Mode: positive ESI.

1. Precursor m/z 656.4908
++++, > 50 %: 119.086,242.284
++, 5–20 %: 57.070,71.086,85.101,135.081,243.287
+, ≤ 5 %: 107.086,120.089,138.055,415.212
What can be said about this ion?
Small ions: 119.086 C9H11+, 85.101 C6H13+, 71.086 C5H11+, 57.070 C4H9+. Ranked ion formulas (unconfirmed): C40H66NO6+ (89% of fragment height). RT = 292 s

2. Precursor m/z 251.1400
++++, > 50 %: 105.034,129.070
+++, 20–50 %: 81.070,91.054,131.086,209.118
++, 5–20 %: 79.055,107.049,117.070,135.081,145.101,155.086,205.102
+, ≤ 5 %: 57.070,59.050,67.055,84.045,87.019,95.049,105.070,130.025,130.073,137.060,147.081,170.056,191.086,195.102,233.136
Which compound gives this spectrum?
Small ions: 155.086 C12H11+, 145.101 C11H13+, 135.081 C9H11O+, 131.086 C10H11+, 129.070 C10H9+, 117.070 C9H9+, 107.049 C7H7O+, 91.054 C7H7+, 81.070 C6H9+, 79.055 C6H7+. Ranked ion formulas (unconfirmed): C13H19N2O3+ (90% of fragment height); C11H24O4P+ (75% of fragment height). RT = 292 s

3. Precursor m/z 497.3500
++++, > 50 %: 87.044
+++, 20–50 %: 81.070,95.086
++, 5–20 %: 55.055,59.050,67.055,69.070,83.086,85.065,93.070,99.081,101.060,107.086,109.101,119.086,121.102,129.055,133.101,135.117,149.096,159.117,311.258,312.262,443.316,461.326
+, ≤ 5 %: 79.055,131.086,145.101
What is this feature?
Ion formula probably C28H49O7+. Another ion of the same compound would help confirm this. Confidence 0.62. RT = 293 s.
Annotated peaks: 55.055 C4H7+ | 59.050 C3H7O+ | 67.055 C5H7+ | 69.070 C5H9+ | 79.055 C6H7+ | 81.070 C6H9+ | 83.086 C6H11+ | 85.065 C5H9O+ | 87.044 C4H7O2+ | 93.070 C7H9+ | 95.086 C7H11+ | 99.081 C6H11O+ | 101.060 C5H9O2+ | 107.086 C8H11+ | 109.101 C8H13+ | 119.086 C9H11+ | 121.102 C9H13+ | 129.055 C6H9O3+ | 131.086 C10H11+ | 133.101 C10H13+ | 135.117 C10H15+ | 145.101 C11H13+ | 149.096 C10H13O+ | 159.117 C12H15+ | 311.258 C19H35O3+ (loss of C9H14O4) | 443.316 C28H43O4+ (loss of 3 H2O) | 461.326 C28H45O5+ (loss of 2 H2O)

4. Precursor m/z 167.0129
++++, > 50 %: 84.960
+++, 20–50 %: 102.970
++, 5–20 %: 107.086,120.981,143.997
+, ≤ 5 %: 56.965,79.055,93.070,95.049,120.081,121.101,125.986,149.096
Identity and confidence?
Reads as inorganic or metal-containing ion. Confidence 0.80. RT = 295 s

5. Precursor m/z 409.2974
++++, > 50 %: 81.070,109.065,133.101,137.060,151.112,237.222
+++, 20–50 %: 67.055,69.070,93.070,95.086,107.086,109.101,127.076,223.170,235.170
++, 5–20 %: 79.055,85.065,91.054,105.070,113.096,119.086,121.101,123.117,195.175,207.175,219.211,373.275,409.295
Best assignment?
Small ions: 151.112 C10H15O+, 133.101 C10H13+, 127.076 C7H11O2+, 123.117 C9H15+, 121.101 C9H13+, 119.086 C9H11+, 109.101 C8H13+, 109.065 C7H9O+, 107.086 C8H11+, 105.070 C8H9+, 95.086 C7H11+, 93.070 C7H9+, 91.054 C7H7+, 85.065 C5H9O+, 81.070 C6H9+, 79.055 C6H7+, 69.070 C5H9+, 67.055 C5H7+. Ranked ion formulas (unconfirmed): C23H42N2O2P+ (100% of fragment height). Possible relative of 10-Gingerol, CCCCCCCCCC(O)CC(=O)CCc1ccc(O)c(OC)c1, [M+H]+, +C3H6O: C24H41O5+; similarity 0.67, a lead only. RT = 296 s

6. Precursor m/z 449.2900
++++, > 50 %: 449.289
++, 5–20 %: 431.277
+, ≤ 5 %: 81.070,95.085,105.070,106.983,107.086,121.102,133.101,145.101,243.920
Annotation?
Ion formula probably C26H41O6+. Confidence 0.77. RT = 296 s.
Possible structures for C26H40O6 [M+H]+ (probability): CC(CCC(=O)O)C1CCC2C3C(O)CC4CC5(CCC4(C)C3CC(=O)C12C)OCCO5, p=0.17 | Lowdenic acid, CCCCCCCCCCC(C)CCCC1(C)C=CC(=C2C(=O)OC(CC(=O)O)C2=O)O1, p=0.06 | other, p=0.77
Annotated peaks: 81.070 C6H9+ | 95.085 C7H11+ | 105.070 C8H9+ | 107.086 C8H11+ | 121.102 C9H13+ | 133.101 C10H13+ | 145.101 C11H13+ | 449.289 C26H41O6+ (precursor)

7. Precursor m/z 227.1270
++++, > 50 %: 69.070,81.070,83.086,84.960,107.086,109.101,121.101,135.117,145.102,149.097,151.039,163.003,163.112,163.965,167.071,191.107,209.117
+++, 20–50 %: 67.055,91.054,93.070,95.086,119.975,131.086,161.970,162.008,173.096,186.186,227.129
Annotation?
C12H19O4+; most likely C12H18O4 as [M+H]+. No structure assigned. Confidence 0.86. RT = 297 s.
Annotated peaks: 67.055 C5H7+ (loss of C7H12O4) | 69.070 C5H9+ (loss of C7H10O4) | 81.070 C6H9+ (loss of C6H10O4) | 83.086 C6H11+ (loss of C6H8O4) | 91.054 C7H7+ (loss of C5H12O4) | 93.070 C7H9+ (loss of C5H10O4) | 95.086 C7H11+ (loss of C5H8O4) | 107.086 C8H11+ (loss of C4H8O4) | 109.101 C8H13+ (loss of C4H6O4) | 121.101 C9H13+ (loss of C3H6O4) | 131.086 C10H11+ (loss of C2H8O4) | 135.117 C10H15+ (loss of C2H4O4) | 145.102 C11H13+ (loss of CH6O4) | 149.097 C10H13O+ (loss of C2H6O3) | 163.112 C11H15O+ (loss of CH2O2 + H2O) | 167.071 C9H11O3+ (loss of C3H8O) | 173.096 C12H13O+ (loss of 3 H2O) | 191.107 C12H15O2+ (loss of 2 H2O) | 209.117 C12H17O3+ (loss of H2O) | 227.129 C12H19O4+ (precursor)

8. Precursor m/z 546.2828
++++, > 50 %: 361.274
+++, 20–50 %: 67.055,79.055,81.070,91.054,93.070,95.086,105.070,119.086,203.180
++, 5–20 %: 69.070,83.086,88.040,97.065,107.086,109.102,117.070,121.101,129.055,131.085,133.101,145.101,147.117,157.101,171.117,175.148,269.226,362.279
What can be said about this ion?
A weak lead: LPS 20:4, C26H44NO9P, [M+H]+. Confidence 0.54. RT = 298 s.
Annotated peaks: 67.055 C5H7+ | 69.070 C5H9+ | 79.055 C6H7+ | 81.070 C6H9+ | 83.086 C6H11+ | 88.040 C3H6NO2+ | 91.054 C7H7+ | 93.070 C7H9+ | 95.086 C7H11+ | 97.065 C6H9O+ | 105.070 C8H9+ | 107.086 C8H11+ | 109.102 C8H13+ | 117.070 C9H9+ | 119.086 C9H11+ | 121.101 C9H13+ | 129.055 C6H9O3+ | 131.085 C10H11+ | 133.101 C10H13+ | 145.101 C11H13+ | 147.117 C11H15+ | 157.101 C12H13+ | 171.117 C13H15+ | 175.148 C13H19+ | 203.180 C15H23+ | 269.226 C20H29+ | 361.274 C23H37O3+ (loss of C3H8NO6P)

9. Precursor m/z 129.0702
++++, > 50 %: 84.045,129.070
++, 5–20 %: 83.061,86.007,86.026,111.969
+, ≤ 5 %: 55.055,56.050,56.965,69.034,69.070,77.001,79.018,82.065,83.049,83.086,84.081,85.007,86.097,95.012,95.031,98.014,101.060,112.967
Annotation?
Ion formula probably C10H9+. RT = 298 s

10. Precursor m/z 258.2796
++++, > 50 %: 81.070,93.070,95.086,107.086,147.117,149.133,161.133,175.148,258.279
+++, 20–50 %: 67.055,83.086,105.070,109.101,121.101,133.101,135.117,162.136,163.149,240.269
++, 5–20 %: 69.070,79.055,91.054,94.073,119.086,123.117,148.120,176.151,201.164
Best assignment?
Composition C16H36NO+; not identified further. A better scan would help confirm this. RT = 298 s

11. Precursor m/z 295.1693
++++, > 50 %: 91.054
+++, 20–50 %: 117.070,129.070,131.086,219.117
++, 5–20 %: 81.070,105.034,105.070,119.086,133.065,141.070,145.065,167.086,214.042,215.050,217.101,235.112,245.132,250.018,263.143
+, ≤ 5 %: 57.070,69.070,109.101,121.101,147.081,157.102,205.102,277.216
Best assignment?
Ion formula probably C20H23O2+. Confidence 0.74. RT = 298 s.
Annotated peaks: 57.070 C4H9+ | 81.070 C6H9+ | 91.054 C7H7+ | 105.034 C7H5O+ (loss of C13H18O) | 105.070 C8H9+ (loss of C12H14O2) | 109.101 C8H13+ (loss of C12H10O2) | 117.070 C9H9+ (loss of C11H14O2) | 119.086 C9H11+ (loss of C11H12O2) | 121.101 C9H13+ (loss of C11H10O2) | 129.070 C10H9+ (loss of C10H14O2) | 131.086 C10H11+ (loss of C10H12O2) | 133.065 C9H9O+ (loss of C11H14O) | 141.070 C11H9+ (loss of C9H14O2) | 145.065 C10H9O+ (loss of C10H14O) | 147.081 C10H11O+ (loss of C10H12O) | 157.102 C12H13+ (loss of C8H10O2) | 167.086 C13H11+ (loss of C7H12O2) | 217.101 C17H13+ (loss of C3H10O2) | 219.117 C17H15+ (loss of C3H8O2) | 235.112 C17H15O+ (loss of C3H8O) | 245.132 C19H17+ (loss of CH6O2) | 263.143 C19H19O+ (loss of CH4O)

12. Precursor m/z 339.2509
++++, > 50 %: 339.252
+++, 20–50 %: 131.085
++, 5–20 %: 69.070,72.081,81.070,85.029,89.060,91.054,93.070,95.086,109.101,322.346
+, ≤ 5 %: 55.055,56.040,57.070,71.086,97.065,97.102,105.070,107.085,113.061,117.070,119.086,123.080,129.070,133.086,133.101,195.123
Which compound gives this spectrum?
Ion formula probably C20H35O4+. Confidence 0.77. RT = 300 s.
Annotated peaks: 55.055 C4H7+ | 57.070 C4H9+ | 69.070 C5H9+ | 71.086 C5H11+ | 81.070 C6H9+ | 85.029 C4H5O2+ | 91.054 C7H7+ | 93.070 C7H9+ | 95.086 C7H11+ | 97.065 C6H9O+ | 97.102 C7H13+ | 105.070 C8H9+ | 107.085 C8H11+ | 109.101 C8H13+ | 113.061 C6H9O2+ | 117.070 C9H9+ | 119.086 C9H11+ | 123.080 C8H11O+ | 129.070 C10H9+ | 131.085 C10H11+ | 133.101 C10H13+ | 339.252 C20H35O4+ (precursor)

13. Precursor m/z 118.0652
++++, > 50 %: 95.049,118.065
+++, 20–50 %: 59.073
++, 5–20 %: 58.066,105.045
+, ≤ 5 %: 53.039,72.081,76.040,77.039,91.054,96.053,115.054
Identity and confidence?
Composition C8H8N+; not identified further. RT = 301 s

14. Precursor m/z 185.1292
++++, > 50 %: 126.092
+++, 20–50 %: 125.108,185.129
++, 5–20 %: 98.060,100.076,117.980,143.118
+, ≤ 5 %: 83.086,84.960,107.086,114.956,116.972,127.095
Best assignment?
C9H17N2O2+; most likely C9H16N2O2 as [M+H]+. No structure assigned. Confidence 0.88. RT = 301 s.
Possible structures for C9H16N2O2 [M+H]+ (probability): N-[3-(2-oxopyrrolidin-1-yl)propyl]acetamide, CC(=O)NCCCN1CCCC1=O, p=0.43 | other, p=0.57
Annotated peaks: 98.060 C5H8NO+ (loss of C4H9NO) | 100.076 C5H10NO+ (loss of C4H7NO) | 125.108 C7H13N2+ (loss of C2H4O2) | 126.092 C7H12NO+ (loss of C2H5NO) | 143.118 C7H15N2O+ (loss of C2H2O) | 185.129 C9H17N2O2+ (precursor)

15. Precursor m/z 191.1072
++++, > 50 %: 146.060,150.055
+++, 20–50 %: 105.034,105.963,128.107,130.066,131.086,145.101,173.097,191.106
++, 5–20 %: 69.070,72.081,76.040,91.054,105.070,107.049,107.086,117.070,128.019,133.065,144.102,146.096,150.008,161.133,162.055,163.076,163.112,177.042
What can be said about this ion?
Ion formula probably C12H15O2+. A better scan would help confirm this. Some main peaks are unassigned, so the spectrum may be mixed. RT = 302 s

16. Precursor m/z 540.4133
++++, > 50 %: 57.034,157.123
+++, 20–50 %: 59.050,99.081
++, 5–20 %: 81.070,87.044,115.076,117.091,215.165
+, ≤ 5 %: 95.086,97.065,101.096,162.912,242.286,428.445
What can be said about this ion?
C27H58NO9+; most likely C27H54O9 as [M+NH4]+. No structure assigned. Likely class: Organooxygen compounds. Confidence 0.89. RT = 302 s.
Possible structures for C27H54O9 [M+NH4]+ (probability): C=CCOCC(C)OCC(C)OCC(C)OCC(C)OCC(C)OCC(C)OCC(C)OCC(C)O (in silico), p=0.19 | C=CCOC(C)COC(C)COC(C)COC(C)COC(C)COC(C)COC(C)COC(C)CO (in silico), p=0.03 | other, p=0.78
Annotated peaks: 57.034 C3H5O+ | 59.050 C3H7O+ | 81.070 C6H9+ | 87.044 C4H7O2+ | 99.081 C6H11O+ | 101.096 C6H13O+ | 115.076 C6H11O2+ | 117.091 C6H13O2+ | 157.123 C9H17O2+ | 215.165 C12H23O3+

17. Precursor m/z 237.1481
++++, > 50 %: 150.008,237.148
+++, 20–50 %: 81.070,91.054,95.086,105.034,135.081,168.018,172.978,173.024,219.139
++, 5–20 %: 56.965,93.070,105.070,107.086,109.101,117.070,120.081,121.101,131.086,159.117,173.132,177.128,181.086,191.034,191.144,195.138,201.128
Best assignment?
Mass differences fit H2O to 219.139, CH2O2 to 191.144, C2H4O2 to 177.128, CH2O2 + H2O to 173.132. Small ions: 173.132 C13H17+, 159.117 C12H15+, 135.081 C9H11O+, 131.086 C10H11+, 121.101 C9H13+, 117.070 C9H9+, 109.101 C8H13+, 107.086 C8H11+, 105.070 C8H9+, 95.086 C7H11+, 93.070 C7H9+, 91.054 C7H7+, 81.070 C6H9+. RT = 303 s

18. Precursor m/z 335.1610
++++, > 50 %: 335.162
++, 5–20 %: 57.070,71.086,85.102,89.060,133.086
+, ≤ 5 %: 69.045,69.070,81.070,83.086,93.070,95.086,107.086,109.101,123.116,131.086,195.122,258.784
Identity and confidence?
Ion formula probably C17H23N2O5+. This spectrum alone may not be enough to confirm it. Confidence 0.62. RT = 303 s.
Possible structures for C17H22N2O5 [M+H]+ (probability): COC(=O)C(Cc1ccccc1)NC(=O)N1CCCC1C(=O)OC, p=0.17 | other, p=0.83
Annotated peaks: 57.070 C4H9+ | 69.045 C3H5N2+ | 69.070 C5H9+ | 71.086 C5H11+ | 81.070 C6H9+ | 83.086 C6H11+ | 85.102 C6H13+ | 93.070 C7H9+ | 95.086 C7H11+ | 107.086 C8H11+ | 109.101 C8H13+ | 123.116 C9H15+ | 131.086 C10H11+ | 335.162 C17H23N2O5+ (precursor)

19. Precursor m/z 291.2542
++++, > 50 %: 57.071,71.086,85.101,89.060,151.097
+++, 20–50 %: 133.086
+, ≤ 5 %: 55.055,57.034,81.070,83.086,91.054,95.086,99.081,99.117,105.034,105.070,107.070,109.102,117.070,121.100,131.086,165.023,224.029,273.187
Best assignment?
[M+H]+ of C16H34O4; probably 2-[2-(2-decoxyethoxy)ethoxy]ethanol, CCCCCCCCCCOCCOCCOCCO or a near isomer. Likely class: Organooxygen compounds. Confidence 0.72. RT = 304 s.
Possible structures for C16H34O4 [M+H]+ (probability): 2-[2-(2-decoxyethoxy)ethoxy]ethanol, CCCCCCCCCCOCCOCCOCCO, p=0.72 | other, p=0.28
Annotated peaks: 57.071 C4H9+ | 71.086 C5H11+ | 81.070 C6H9+ | 83.086 C6H11+ | 85.101 C6H13+ | 107.070 C4H11O3+ (loss of C12H24O) | 109.102 C8H13+ (loss of C8H22O4) | 151.097 C6H15O4+ (loss of C10H20)

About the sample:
Organism: Homo sapiens
Mass spectrometer: Q Exactive
Clinical group: healthy
Material: urine
Method: C18 positive ESI, Q Exactive
Extract: methanol
Study: Amerindians UrbanizationGradient
MassIVE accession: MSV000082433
